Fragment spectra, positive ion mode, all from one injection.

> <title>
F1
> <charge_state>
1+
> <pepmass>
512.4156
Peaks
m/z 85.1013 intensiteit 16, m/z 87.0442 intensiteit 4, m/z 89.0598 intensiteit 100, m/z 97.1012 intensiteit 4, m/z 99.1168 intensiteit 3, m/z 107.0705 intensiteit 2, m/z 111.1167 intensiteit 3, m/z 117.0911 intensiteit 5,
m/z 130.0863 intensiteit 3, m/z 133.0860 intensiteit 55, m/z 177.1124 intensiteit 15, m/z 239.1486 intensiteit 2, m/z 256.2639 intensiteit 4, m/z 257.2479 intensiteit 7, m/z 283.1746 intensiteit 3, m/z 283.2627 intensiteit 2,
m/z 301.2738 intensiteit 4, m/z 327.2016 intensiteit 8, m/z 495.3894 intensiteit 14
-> Likely Dodecylheptaglycol, CCCCCCCCCCCCOCCOCCOCCOCCOCCOCCOCCO or a close isomer (C26H54O8, [M+NH4]+). Confidence 0.70. RT = 10.9 min.
Peak formulas, by exact mass: 495.3894 C26H55O8+ | 327.2016 C14H31O8+ | 257.2479 C16H33O2+ | 177.1124 C8H17O4+ | 133.0860 C6H13O3+ | 117.0911 C6H13O2+ | 97.1012 C7H13+ | 89.0598 C4H9O2+ | 85.1013 C6H13+
Possible structures for C26H54O8 [M+NH4]+ (probability): Dodecylheptaglycol, CCCCCCCCCCCCOCCOCCOCCOCCOCCOCCOCCO 0.70 | none of these 0.30

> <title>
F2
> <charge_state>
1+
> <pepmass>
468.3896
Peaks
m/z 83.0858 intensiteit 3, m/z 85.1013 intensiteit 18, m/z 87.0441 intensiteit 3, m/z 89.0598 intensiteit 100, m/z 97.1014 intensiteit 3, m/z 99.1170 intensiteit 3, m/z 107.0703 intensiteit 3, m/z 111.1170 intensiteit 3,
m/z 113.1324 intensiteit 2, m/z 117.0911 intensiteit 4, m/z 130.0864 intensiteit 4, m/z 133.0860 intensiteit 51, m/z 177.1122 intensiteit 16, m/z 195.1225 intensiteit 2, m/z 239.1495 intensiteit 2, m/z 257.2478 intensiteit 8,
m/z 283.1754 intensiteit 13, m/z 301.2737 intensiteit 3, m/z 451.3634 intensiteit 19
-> Likely formula C24H50O7 ([M+NH4]+, ion C24H54NO7+). Class: Organooxygen compounds. Confidence 0.82. RT = 10.9 min.
Peak formulas, by exact mass: 451.3634 C24H51O7+ | 283.1754 C12H27O7+ | 257.2478 C16H33O2+ | 85.1013 C6H13+
Possible structures for C24H50O7 [M+NH4]+ (probability): Hexaethylene glycol monododecyl ether, CCCCCCCCCCCCOCCOCCOCCOCCOCCOCCO 0.38 | CCCCCCCCCCC(C)OCCOCCOCCOCCOCCOCCO (in silico) 0.05 | none of these 0.57

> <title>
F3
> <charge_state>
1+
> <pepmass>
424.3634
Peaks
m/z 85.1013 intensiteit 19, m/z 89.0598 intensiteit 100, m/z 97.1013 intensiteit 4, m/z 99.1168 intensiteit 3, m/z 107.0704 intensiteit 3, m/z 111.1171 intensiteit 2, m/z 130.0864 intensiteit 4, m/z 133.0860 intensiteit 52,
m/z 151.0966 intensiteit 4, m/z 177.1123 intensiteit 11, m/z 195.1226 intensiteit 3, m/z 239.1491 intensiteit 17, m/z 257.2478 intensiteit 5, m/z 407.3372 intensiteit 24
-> Likely Laureth-5, CCCCCCCCCCCCOCCOCCOCCOCCOCCO or a close isomer (C22H46O6, [M+NH4]+). Class: Organooxygen compounds. Confidence 0.82. RT = 10.9 min.
Peak formulas, by exact mass: 407.3372 C22H47O6+ | 239.1491 C10H23O6+ | 151.0966 C6H15O4+ | 97.1013 C7H13+ | 85.1013 C6H13+
Possible structures for C22H46O6 [M+NH4]+ (probability): Laureth-5, CCCCCCCCCCCCOCCOCCOCCOCCOCCO 0.82 | none of these 0.18

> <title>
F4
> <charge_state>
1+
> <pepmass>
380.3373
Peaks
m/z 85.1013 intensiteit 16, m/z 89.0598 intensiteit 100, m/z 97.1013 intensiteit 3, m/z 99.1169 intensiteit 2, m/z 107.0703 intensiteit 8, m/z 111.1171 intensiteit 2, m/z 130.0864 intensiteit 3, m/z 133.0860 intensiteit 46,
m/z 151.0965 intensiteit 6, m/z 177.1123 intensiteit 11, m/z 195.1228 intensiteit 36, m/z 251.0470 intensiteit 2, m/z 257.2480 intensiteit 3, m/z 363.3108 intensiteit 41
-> Likely 3,6,9,12-Tetraoxatetracosan-1-ol, CCCCCCCCCCCCOCCOCCOCCOCCO or a close isomer (C20H42O5, [M+NH4]+). Class: Organooxygen compounds. Confidence 0.83. RT = 10.9 min.
Peak formulas, by exact mass: 363.3108 C20H43O5+ | 195.1228 C8H19O5+ | 151.0965 C6H15O4+ | 107.0703 C4H11O3+ | 85.1013 C6H13+
Possible structures for C20H42O5 [M+NH4]+ (probability): 3,6,9,12-Tetraoxatetracosan-1-ol, CCCCCCCCCCCCOCCOCCOCCOCCO 0.83 | 2-[2-[2-[2-(3-methylundecoxy)ethoxy]ethoxy]ethoxy]ethanol, CCCCCCCCC(C)CCOCCOCCOCCOCCO 0.06 | none of these 0.11

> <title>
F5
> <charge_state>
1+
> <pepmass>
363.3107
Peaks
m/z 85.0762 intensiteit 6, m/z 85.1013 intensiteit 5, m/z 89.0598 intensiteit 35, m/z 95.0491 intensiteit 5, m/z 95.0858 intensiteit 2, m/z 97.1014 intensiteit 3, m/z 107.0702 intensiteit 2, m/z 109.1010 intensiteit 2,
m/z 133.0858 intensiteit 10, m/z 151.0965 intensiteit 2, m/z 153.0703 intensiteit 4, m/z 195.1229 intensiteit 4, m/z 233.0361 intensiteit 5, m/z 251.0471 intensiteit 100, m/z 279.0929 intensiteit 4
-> The ion is C20H43O5+. Some main peaks are unassigned, so the spectrum may be mixed. RT = 11.0 min

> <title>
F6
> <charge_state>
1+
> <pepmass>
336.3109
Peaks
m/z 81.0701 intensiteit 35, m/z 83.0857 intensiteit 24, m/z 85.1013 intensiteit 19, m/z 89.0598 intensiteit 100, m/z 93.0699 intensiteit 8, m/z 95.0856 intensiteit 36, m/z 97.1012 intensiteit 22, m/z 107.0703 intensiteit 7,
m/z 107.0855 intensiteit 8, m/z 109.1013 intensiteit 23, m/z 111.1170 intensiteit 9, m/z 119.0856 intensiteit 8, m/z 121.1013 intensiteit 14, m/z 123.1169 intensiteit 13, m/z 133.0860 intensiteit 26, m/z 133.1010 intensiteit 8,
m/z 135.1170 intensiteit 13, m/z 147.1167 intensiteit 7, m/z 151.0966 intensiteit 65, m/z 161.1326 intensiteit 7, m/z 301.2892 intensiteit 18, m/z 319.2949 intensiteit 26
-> Likely Triethylene Glycol Monododecyl Ether, CCCCCCCCCCCCOCCOCCOCCO or a close isomer (C18H38O4, [M+NH4]+). Class: Organooxygen compounds. Confidence 0.78. RT = 11.0 min.
Peak formulas, by exact mass: 161.1326 C12H17+ | 151.0966 C6H15O4+ | 147.1167 C11H15+ | 135.1170 C10H15+ | 133.1010 C10H13+ | 123.1169 C9H15+ | 121.1013 C9H13+ | 119.0856 C9H11+ | 111.1170 C8H15+ | 109.1013 C8H13+ | 107.0855 C8H11+ | 107.0703 C4H11O3+ | 97.1012 C7H13+ | 95.0856 C7H11+ | 93.0699 C7H9+ | 85.1013 C6H13+ | 83.0857 C6H11+ | 81.0701 C6H9+
Possible structures for C18H38O4 [M+NH4]+ (probability): Triethylene Glycol Monododecyl Ether, CCCCCCCCCCCCOCCOCCOCCO 0.78 | 2-[2-[2-(3-methylundecoxy)ethoxy]ethoxy]ethanol, CCCCCCCCC(C)CCOCCOCCOCCO 0.03 | none of these 0.19

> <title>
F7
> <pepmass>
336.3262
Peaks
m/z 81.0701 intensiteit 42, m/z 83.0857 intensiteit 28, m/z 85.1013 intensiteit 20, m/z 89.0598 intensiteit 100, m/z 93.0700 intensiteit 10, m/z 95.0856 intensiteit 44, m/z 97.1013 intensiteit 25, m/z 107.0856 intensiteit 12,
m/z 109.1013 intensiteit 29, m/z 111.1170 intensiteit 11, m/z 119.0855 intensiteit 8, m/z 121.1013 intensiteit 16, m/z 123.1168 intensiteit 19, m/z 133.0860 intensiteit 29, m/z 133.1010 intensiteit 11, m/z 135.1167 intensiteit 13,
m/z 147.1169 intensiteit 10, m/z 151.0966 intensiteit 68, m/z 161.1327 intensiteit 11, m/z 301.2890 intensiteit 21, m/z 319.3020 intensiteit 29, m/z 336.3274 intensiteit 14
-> Ion formula probably C22H42NO+. Confidence 0.87. RT = 11.0 min.
Peak formulas, by exact mass: 336.3274 precursor | 301.2890 C22H37+ | 161.1327 C12H17+ | 147.1169 C11H15+ | 135.1167 C10H15+ | 133.1010 C10H13+ | 123.1168 C9H15+ | 121.1013 C9H13+ | 119.0855 C9H11+ | 111.1170 C8H15+ | 109.1013 C8H13+ | 107.0856 C8H11+ | 97.1013 C7H13+ | 95.0856 C7H11+ | 93.0700 C7H9+ | 85.1013 C6H13+ | 83.0857 C6H11+ | 81.0701 C6H9+

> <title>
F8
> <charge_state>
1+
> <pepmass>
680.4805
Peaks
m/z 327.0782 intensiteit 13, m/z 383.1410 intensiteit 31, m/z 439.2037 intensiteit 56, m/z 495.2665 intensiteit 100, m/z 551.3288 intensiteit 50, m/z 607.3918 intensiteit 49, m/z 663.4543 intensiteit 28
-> Likely Tris(2,4-di-tert-butylphenyl)phosphate, CC(C)(C)c1ccc(OP(=O)(Oc2ccc(C(C)(C)C)cc2C(C)(C)C)Oc2ccc(C(C)(C)C)cc2C(C)(C)C)c(C(C)(C)C)c1 (C42H63O4P, [M+NH4]+). Class: Organic phosphoric acids and derivatives. Confidence 0.84. RT = 11.0 min.
Peak formulas, by exact mass: 663.4543 C42H64O4P+ | 607.3918 C38H56O4P+ | 551.3288 C34H48O4P+ | 495.2665 C30H40O4P+ | 439.2037 C26H32O4P+ | 383.1410 C22H24O4P+ | 327.0782 C18H16O4P+
Possible structures for C42H63O4P [M+NH4]+ (probability): Tris(2,4-di-tert-butylphenyl)phosphate, CC(C)(C)c1ccc(OP(=O)(Oc2ccc(C(C)(C)C)cc2C(C)(C)C)Oc2ccc(C(C)(C)C)cc2C(C)(C)C)c(C(C)(C)C)c1 0.84 | none of these 0.16

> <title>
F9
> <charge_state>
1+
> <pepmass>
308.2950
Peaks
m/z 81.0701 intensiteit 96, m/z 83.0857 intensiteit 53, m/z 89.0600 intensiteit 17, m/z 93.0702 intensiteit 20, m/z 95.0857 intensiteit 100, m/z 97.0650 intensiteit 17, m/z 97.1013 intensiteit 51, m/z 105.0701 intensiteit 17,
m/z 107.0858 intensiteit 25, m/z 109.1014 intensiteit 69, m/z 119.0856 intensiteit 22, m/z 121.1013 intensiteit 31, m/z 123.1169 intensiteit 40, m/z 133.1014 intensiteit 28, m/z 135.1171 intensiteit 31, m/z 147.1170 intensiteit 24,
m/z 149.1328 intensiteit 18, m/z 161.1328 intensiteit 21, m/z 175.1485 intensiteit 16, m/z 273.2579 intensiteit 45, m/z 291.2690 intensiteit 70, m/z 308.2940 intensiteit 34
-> Tentatively the lipid FA 20:2 amide (C20H37NO, [M+H]+). Confidence 0.50. RT = 11.0 min.
Peak formulas, by exact mass: 308.2940 precursor | 291.2690 C20H35O+ | 273.2579 C20H33+ | 161.1328 C12H17+ | 149.1328 C11H17+ | 147.1170 C11H15+ | 135.1171 C10H15+ | 133.1014 C10H13+ | 123.1169 C9H15+ | 121.1013 C9H13+ | 119.0856 C9H11+ | 109.1014 C8H13+ | 107.0858 C8H11+ | 105.0701 C8H9+ | 97.1013 C7H13+ | 97.0650 C6H9O+ | 95.0857 C7H11+ | 93.0702 C7H9+ | 83.0857 C6H11+ | 81.0701 C6H9+

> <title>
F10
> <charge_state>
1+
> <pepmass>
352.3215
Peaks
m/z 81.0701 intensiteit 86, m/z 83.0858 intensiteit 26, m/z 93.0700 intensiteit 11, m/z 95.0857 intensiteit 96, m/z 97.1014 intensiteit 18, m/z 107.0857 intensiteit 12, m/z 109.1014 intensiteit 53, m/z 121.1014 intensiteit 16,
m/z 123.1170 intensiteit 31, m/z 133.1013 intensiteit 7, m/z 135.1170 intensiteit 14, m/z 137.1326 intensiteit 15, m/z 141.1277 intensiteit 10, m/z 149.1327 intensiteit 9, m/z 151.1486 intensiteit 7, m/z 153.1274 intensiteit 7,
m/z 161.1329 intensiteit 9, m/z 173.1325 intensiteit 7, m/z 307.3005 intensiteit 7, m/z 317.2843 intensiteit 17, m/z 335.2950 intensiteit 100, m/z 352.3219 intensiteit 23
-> Tentatively the lipid FA 22:3 (C22H38O2, [M+NH4]+). Confidence 0.55. RT = 11.0 min.
Peak formulas, by exact mass: 352.3219 precursor | 335.2950 C22H39O2+ | 317.2843 C22H37O+ | 307.3005 C21H39O+ | 173.1325 C13H17+ | 161.1329 C12H17+ | 153.1274 C10H17O+ | 151.1486 C11H19+ | 149.1327 C11H17+ | 141.1277 C9H17O+ | 137.1326 C10H17+ | 135.1170 C10H15+ | 133.1013 C10H13+ | 123.1170 C9H15+ | 121.1014 C9H13+ | 109.1014 C8H13+ | 107.0857 C8H11+ | 97.1014 C7H13+ | 95.0857 C7H11+ | 93.0700 C7H9+ | 83.0858 C6H11+ | 81.0701 C6H9+

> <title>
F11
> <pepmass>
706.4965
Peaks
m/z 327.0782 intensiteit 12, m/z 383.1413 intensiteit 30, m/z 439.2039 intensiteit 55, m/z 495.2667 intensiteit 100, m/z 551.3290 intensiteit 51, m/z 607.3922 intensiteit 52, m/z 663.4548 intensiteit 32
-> Candidate ion formulas, none certain: C44H69NO4P+ 0.13. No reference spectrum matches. RT = 11.0 min

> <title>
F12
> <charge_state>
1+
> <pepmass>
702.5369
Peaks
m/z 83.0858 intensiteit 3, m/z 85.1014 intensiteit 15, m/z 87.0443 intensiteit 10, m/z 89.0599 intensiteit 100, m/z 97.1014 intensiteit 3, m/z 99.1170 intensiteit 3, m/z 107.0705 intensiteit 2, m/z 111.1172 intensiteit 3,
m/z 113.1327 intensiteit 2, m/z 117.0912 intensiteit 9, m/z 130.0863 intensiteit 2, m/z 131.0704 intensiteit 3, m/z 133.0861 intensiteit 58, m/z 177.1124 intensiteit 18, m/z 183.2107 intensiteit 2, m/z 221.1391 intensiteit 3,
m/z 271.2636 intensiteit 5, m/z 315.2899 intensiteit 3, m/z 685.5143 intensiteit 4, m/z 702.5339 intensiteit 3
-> Likely formula C35H72O12 ([M+NH4]+, ion C35H76NO12+). Class: Organooxygen compounds. Confidence 0.80. RT = 11.1 min.
Peak formulas, by exact mass: 702.5339 precursor | 271.2636 C17H35O2+ | 177.1124 C8H17O4+ | 133.0861 C6H13O3+ | 117.0912 C6H13O2+ | 89.0599 C4H9O2+ | 87.0443 C4H7O2+ | 85.1014 C6H13+
Possible structures for C35H72O12 [M+NH4]+ (probability): CCCCCCCCCCCCCOCCOCCOCCOCCOCCOCCOCCOCCOCCOCCOCCO 0.47 | CC(C)CCCCCCCCCCOCCOCCOCCOCCOCCOCCOCCOCCOCCOCCOCCO 0.04 | none of these 0.49

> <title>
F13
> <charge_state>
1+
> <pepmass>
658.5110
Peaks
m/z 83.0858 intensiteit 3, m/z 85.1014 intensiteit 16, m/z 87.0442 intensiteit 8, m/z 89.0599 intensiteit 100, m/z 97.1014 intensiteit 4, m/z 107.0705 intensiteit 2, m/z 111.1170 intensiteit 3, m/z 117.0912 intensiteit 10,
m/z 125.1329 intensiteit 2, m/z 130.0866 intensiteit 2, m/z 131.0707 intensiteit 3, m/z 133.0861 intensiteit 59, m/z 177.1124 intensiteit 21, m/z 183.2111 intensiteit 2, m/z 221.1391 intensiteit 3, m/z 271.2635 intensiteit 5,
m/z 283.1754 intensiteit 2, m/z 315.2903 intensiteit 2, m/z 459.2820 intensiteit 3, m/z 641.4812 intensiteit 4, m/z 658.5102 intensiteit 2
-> Tentatively C13-Alcohol-10-ethoxylate, CCCCCCCCCCCCCOCCOCCOCCOCCOCCOCCOCCOCCOCCOCCO or a related isomer (C33H68O11, [M+NH4]+). Class: Organooxygen compounds. Confidence 0.52. RT = 11.1 min.
Peak formulas, by exact mass: 658.5102 precursor | 271.2635 C17H35O2+ | 177.1124 C8H17O4+ | 133.0861 C6H13O3+ | 117.0912 C6H13O2+ | 97.1014 C7H13+ | 89.0599 C4H9O2+ | 87.0442 C4H7O2+ | 85.1014 C6H13+
Possible structures for C33H68O11 [M+NH4]+ (probability): C13-Alcohol-10-ethoxylate, CCCCCCCCCCCCCOCCOCCOCCOCCOCCOCCOCCOCCOCCOCCO 0.41 | CC(C)CCCCCCCCCCOCCOCCOCCOCCOCCOCCOCCOCCOCCOCCO 0.05 | none of these 0.54

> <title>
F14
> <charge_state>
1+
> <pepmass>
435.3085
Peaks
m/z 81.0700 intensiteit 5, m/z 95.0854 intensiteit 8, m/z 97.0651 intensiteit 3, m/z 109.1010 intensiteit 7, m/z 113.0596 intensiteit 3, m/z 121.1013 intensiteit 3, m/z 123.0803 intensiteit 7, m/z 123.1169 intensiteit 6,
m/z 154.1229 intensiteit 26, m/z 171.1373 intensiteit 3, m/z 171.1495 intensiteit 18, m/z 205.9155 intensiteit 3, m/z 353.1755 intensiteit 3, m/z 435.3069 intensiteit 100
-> The ion is C24H44NaO5+. This ion alone may not settle the call. RT = 11.1 min

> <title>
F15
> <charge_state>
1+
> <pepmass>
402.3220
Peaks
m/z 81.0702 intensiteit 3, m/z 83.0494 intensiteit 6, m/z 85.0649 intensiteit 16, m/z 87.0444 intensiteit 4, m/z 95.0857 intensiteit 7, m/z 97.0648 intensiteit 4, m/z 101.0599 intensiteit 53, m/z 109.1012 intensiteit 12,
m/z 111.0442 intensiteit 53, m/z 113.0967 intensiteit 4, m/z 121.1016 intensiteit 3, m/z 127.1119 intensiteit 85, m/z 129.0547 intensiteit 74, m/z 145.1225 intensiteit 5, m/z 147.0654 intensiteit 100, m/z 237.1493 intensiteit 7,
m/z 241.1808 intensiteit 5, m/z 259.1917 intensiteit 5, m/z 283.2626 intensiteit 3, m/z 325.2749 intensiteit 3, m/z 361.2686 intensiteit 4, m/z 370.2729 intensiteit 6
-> Likely formula C22H40O5 ([M+NH4]+, ion C22H44NO5+). Confidence 0.89. RT = 11.1 min.
Peak formulas, by exact mass: 259.1917 C14H27O4+ | 241.1808 C14H25O3+ | 147.0654 C6H11O4+ | 145.1225 C8H17O2+ | 129.0547 C6H9O3+ | 127.1119 C8H15O+ | 113.0967 C7H13O+ | 111.0442 C6H7O2+ | 109.1012 C8H13+ | 101.0599 C5H9O2+ | 97.0648 C6H9O+ | 95.0857 C7H11+ | 87.0444 C4H7O2+ | 85.0649 C5H9O+ | 83.0494 C5H7O+

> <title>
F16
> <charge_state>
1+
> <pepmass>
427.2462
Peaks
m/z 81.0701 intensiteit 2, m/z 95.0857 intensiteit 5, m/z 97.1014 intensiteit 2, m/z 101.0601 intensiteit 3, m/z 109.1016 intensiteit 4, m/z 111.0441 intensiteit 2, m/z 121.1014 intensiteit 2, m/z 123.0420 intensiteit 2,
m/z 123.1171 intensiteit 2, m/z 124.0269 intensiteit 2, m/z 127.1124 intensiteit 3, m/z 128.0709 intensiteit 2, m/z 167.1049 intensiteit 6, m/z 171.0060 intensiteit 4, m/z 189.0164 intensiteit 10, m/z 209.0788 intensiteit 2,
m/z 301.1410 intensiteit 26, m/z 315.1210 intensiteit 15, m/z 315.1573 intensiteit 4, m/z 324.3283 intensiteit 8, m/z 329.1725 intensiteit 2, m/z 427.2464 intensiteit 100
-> Likely formula C24H36O5 ([M+Na]+, ion C24H36NaO5+). Class: Benzene and substituted derivatives. Confidence 0.90. RT = 11.1 min.
Peak formulas, by exact mass: 427.2464 precursor | 329.1725 C18H26NaO4+ | 315.1573 C17H24NaO4+ | 315.1210 C16H20NaO5+ | 301.1410 C16H22NaO4+ | 209.0788 C9H14NaO4+ | 189.0164 C8H6NaO4+ | 167.1049 C8H16NaO2+ | 127.1124 C8H15O+ | 123.1171 C9H15+ | 123.0420 C5H8NaO2+ | 121.1014 C9H13+ | 111.0441 C6H7O2+ | 109.1016 C8H13+ | 101.0601 C5H9O2+ | 97.1014 C7H13+ | 95.0857 C7H11+ | 81.0701 C6H9+

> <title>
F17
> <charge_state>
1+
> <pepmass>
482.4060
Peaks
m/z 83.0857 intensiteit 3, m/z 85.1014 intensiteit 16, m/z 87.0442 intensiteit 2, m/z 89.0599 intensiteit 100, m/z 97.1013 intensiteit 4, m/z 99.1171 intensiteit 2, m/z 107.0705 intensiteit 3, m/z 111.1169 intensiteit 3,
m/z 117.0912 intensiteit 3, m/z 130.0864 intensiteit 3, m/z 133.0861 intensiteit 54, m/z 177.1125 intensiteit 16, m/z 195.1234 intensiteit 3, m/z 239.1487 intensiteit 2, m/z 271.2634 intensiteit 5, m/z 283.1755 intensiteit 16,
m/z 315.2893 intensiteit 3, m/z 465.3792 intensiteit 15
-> Likely formula C25H52O7 ([M+NH4]+, ion C25H56NO7+). Class: Organooxygen compounds. Confidence 0.86. RT = 11.1 min.
Peak formulas, by exact mass: 465.3792 C25H53O7+ | 283.1755 C12H27O7+ | 85.1014 C6H13+
Possible structures for C25H52O7 [M+NH4]+ (probability): CCCCCCCCCCCCCOCCOCCOCCOCCOCCOCCO 0.27 | CCCCCCCCCCCC(C)OCCOCCOCCOCCOCCOCCO (in silico) 0.08 | none of these 0.65

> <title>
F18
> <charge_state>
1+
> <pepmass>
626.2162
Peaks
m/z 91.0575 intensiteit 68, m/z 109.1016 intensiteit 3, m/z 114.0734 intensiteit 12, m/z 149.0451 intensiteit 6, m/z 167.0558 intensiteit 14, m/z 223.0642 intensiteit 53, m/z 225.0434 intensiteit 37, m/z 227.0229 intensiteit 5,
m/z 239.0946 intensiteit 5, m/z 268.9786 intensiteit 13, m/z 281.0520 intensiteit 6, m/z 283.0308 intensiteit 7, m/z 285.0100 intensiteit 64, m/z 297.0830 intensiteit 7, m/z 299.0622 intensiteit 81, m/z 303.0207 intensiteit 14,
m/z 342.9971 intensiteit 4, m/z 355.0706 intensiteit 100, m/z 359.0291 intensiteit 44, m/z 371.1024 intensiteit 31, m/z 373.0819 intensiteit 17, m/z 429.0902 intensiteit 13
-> Likely siloxane background ion. Confidence 0.95. RT = 11.1 min

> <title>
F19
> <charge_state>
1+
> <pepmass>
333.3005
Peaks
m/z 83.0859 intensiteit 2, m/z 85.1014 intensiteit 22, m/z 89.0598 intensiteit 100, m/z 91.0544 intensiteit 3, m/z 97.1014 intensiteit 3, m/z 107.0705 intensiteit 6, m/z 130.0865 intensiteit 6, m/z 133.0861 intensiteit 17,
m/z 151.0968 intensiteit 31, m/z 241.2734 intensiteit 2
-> Tentatively 2-[2-(2-tridecoxyethoxy)ethoxy]ethanol, CCCCCCCCCCCCCOCCOCCOCCO or a related isomer (C19H40O4, [M+H]+). Class: Organooxygen compounds. Confidence 0.62. RT = 11.2 min.
Peak formulas, by exact mass: 151.0968 C6H15O4+ | 107.0705 C4H11O3+ | 85.1014 C6H13+
Possible structures for C19H40O4 [M+H]+ (probability): 2-[2-(2-tridecoxyethoxy)ethoxy]ethanol, CCCCCCCCCCCCCOCCOCCOCCO 0.62 | 2-[2-[2-(11-methyldodecoxy)ethoxy]ethoxy]ethanol, CC(C)CCCCCCCCCCOCCOCCOCCO 0.04 | none of these 0.34

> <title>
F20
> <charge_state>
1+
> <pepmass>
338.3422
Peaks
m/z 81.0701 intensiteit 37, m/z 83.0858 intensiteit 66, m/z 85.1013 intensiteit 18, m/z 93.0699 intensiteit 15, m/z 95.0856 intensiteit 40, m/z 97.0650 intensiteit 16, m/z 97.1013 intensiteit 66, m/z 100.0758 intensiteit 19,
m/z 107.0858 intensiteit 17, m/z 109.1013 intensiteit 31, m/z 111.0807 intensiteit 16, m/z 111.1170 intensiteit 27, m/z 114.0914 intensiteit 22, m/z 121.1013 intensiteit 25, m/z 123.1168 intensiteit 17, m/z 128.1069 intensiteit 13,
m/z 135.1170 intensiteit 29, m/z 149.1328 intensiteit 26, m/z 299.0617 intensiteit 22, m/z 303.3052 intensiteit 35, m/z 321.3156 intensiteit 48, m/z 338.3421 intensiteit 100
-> Likely formula C22H43NO ([M+H]+, ion C22H44NO+). Class: Fatty Acyls. Confidence 0.98. RT = 11.2 min.
Peak formulas, by exact mass: 338.3421 precursor | 321.3156 C22H41O+ | 303.3052 C22H39+ | 149.1328 C11H17+ | 135.1170 C10H15+ | 128.1069 C7H14NO+ | 123.1168 C9H15+ | 121.1013 C9H13+ | 114.0914 C6H12NO+ | 111.1170 C8H15+ | 111.0807 C7H11O+ | 109.1013 C8H13+ | 107.0858 C8H11+ | 100.0758 C5H10NO+ | 97.1013 C7H13+ | 97.0650 C6H9O+ | 95.0856 C7H11+ | 93.0699 C7H9+ | 85.1013 C6H13+ | 83.0858 C6H11+ | 81.0701 C6H9+

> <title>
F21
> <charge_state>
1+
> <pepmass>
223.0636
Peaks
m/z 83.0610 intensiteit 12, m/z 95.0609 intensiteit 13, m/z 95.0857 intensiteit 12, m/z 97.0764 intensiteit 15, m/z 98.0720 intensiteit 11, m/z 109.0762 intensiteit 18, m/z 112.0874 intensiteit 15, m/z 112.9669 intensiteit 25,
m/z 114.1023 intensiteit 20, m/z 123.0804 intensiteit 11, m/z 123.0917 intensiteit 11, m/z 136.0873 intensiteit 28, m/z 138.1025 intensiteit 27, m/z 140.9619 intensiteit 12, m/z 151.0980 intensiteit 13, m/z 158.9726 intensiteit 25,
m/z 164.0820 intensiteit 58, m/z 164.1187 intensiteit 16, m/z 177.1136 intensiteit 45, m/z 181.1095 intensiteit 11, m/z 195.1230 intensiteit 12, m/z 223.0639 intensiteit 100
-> Fragments with one fitting formula: 151.0980 C7H11N4+, 136.0873 C7H10N3+, 123.0917 C7H11N2+, 109.0762 C6H9N2+, 97.0764 C5H9N2+, 95.0857 C7H11+, 95.0609 C5H7N2+, 83.0610 C4H7N2+. No formula scored well. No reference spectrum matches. RT = 11.2 min

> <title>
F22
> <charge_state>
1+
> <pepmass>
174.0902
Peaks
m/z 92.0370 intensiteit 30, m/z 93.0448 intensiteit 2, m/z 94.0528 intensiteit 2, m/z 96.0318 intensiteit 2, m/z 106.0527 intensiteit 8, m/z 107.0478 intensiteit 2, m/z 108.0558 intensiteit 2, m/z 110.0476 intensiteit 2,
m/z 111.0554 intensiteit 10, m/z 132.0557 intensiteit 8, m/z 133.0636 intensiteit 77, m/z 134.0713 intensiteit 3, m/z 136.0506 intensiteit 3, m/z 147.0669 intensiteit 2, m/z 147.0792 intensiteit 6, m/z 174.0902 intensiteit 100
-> Fragments with one fitting formula: 132.0557 C7H6N3+. No formula scored well. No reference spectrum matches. RT = 11.2 min

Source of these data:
Source given for the study: environmental samples
Instrument: Q Exactive
Sample: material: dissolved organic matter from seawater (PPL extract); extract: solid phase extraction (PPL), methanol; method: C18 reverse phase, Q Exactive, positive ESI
Project: Lab ETNP 2017 and 2018
